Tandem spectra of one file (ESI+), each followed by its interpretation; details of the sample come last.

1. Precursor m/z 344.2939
344.2941/29[precursor] 190.1231/3 148.0737/2 123.0978/3 122.0949/31[C8H12N+] 109.0995/2 106.0716/10 105.0679/100[C8H9+] 103.0534/3 95.0834/2
Identity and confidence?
C23H38NO+; most likely C23H37NO as [M+H]+. No structure assigned. Eluted at 12.5 min.

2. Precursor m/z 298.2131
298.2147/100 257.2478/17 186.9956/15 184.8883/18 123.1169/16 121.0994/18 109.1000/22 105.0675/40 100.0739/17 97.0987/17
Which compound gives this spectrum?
Low-mass fragments fit 123.1169 C9H15+, 97.0987 C7H13+. Eluted at 10.5 min.

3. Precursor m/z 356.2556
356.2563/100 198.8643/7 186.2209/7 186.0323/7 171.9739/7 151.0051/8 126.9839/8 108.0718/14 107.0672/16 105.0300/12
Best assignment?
Ion formula C21H35NNaO2+; adduct and structure open. This ion alone may not settle the call. Eluted at 9.9 min.

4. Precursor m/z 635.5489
410.9112/2 320.2879/5 319.2823/23 318.2785/100[C21H36NO+] 226.9507/6 123.0978/2 122.0950/15[C8H12N+] 105.0675/5[C8H9+]
What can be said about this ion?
C42H71N2O2+; most likely C21H35NO as [2M+H]+. No structure assigned. This ion alone may not settle the call. Eluted at 12.2 min.

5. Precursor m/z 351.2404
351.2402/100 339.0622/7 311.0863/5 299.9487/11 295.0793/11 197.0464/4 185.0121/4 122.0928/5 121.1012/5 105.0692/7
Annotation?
Low-mass fragments fit 121.1012 C9H13+. Eluted at 10.7 min.

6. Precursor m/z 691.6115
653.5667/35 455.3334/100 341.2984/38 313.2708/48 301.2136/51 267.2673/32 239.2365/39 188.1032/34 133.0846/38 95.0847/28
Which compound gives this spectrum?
Best ion formula, uncertain: C46H79N2O2+. This ion alone may not settle the call. Eluted at 13.2 min.

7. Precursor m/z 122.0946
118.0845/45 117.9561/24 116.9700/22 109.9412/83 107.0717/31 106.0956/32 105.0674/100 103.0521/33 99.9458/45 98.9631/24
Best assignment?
Precursor loses NH3 to 105.0674. Eluted at 9.8 min.

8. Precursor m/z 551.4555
311.2192/38 310.2119/58[C21H28NO+] 298.2153/15[C20H28NO+] 277.2311/23 276.2316/100[C18H30NO+] 263.1219/49 262.1191/81[C18H16NO+] 149.0226/15 107.9623/14 105.0671/23[C8H9+]
What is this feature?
[2M+H]+ of C18H29NO; best candidate, uncertain: phenylethylamide 275, CCCCCCCCCC(=O)NCCc1ccccc1. This ion alone may not settle the call. Eluted at 10.6 min.

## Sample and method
Source: Xenorhabdus
Mass spectrometer: impact
Preparation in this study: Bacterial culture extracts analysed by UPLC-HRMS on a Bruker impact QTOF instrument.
Dataset: Xenorhabdus Photorhabdus GoetheUni
